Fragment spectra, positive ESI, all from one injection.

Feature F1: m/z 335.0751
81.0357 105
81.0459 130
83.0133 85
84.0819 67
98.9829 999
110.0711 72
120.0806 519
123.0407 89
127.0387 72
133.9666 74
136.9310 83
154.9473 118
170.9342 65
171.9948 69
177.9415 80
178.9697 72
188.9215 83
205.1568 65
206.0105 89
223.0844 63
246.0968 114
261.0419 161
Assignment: Fragments with one fitting formula: 120.0806 C8H10N+, 83.0133 C4H3O2+. Possible markers: 120.0806 (phenylalanine immonium). Retention 1.0 min.

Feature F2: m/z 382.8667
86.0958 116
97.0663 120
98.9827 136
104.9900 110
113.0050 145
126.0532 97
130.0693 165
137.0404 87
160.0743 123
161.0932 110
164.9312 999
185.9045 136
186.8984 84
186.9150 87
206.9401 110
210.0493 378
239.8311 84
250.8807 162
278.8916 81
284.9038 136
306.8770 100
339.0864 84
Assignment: Fragments with one fitting formula: 86.0958 C5H12N+. Retention 0.8 min.

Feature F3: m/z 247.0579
80.9661 39
81.0395 71
81.0677 94
84.0436 73
84.0782 131
85.0268 71
91.0486 87
98.9842 999 H4O4P+
109.0753 92
113.0598 62 C6H9O2+
116.9951 80
118.9243 90
123.0556 80
148.0580 76
150.0520 67
159.8896 55
174.9283 53
177.0141 92
200.9867 46
Assignment: Ion formula probably C6H16O8P+. Retention 0.9 min.
Structure candidates for C6H15O8P [M+H]+, most likely first: glycero-3-phospho-(1'-glycerol), O=P(O)(OCC(O)CO)OCC(O)CO 29%; O=P(O)(OCC(O)CO)OC(CO)CO 4%; none of these 67%

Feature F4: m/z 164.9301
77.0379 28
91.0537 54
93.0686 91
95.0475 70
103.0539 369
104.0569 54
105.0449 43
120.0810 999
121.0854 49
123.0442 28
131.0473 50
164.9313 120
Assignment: Unassigned. Retention 0.5 min.

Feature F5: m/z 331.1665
84.0372 31
85.0441 45
86.0991 67
98.9842 38
99.0430 31
103.0557 177
104.0594 37
107.0473 91
110.0711 102
118.9195 31
120.0808 999 C8H10N+
121.0672 35
121.0877 40
131.0476 54
136.0479 31
144.1285 37
166.0853 133 C9H12NO2+
172.9504 41
204.9766 31
212.1446 55 C15H18N+
222.0466 42
266.8920 32
Assignment: C18H23N2O4+; most likely C18H22N2O4 as [M+H]+. No structure assigned. Likely class: Carboxylic acids and derivatives. Retention 1.0 min.

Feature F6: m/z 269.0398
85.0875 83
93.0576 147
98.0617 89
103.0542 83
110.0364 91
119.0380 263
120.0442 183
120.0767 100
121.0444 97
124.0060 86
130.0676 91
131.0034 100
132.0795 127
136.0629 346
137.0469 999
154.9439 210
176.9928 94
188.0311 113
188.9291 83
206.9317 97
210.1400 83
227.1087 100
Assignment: Ion formula probably C6H15NaO8P+. This ion alone may not settle the call. Some main peaks are unassigned, so the spectrum may be mixed. Retention 0.8 min.

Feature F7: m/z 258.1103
76.0387 77 C2H6NO2+
80.0498 62 C5H6N+
80.9703 55
81.0298 62
84.0791 52
86.0964 930 C5H12N+
87.0970 89
88.0756 50 C4H10NO+
98.9838 840 H4O4P+
104.1087 801
116.9952 54
123.0550 218
124.9993 999 C2H6O4P+
127.0830 50
136.9306 55
137.0457 55
143.0069 70
166.9282 70
170.9100 45
182.0802 50
184.0705 264
202.9917 49
Assignment: Ion formula C8H21NO6P+; adduct and structure open. This scan alone may not settle the call. Retention 1.0 min.

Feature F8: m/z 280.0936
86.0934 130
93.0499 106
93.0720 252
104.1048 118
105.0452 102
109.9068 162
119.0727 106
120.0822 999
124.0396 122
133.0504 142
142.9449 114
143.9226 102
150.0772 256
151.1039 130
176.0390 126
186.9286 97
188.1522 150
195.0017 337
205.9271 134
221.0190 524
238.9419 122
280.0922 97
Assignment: Mass differences fit C3H9N to 221.0190. Fragments with one fitting formula: 124.0396 C6H6NO2+. Retention 0.8 min.

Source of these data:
Sample origin: Mus musculus
Mass spectrometer: maXis
Preparation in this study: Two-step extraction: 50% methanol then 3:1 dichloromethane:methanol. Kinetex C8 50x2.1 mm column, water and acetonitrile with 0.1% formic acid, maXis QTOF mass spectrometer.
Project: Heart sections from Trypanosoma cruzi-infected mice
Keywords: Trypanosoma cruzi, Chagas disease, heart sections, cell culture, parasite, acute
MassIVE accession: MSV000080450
